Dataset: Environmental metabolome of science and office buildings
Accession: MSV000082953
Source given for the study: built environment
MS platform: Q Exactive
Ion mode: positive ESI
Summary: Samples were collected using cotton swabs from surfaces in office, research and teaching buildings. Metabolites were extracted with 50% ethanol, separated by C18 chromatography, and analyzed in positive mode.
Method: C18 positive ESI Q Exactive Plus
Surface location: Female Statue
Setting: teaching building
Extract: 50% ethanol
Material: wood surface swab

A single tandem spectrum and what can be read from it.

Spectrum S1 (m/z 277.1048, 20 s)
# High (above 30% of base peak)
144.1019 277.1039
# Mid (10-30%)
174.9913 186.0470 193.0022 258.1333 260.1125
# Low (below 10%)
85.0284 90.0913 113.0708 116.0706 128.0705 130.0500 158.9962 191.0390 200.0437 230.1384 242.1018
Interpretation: Low-mass fragments fit 144.1019 C7H14NO2+, 130.0500 C5H8NO3+, 128.0705 C6H10NO2+, 116.0706 C5H10NO2+, 113.0708 C5H9N2O+, 90.0913 C4H12NO+, 85.0284 C4H5O2+.
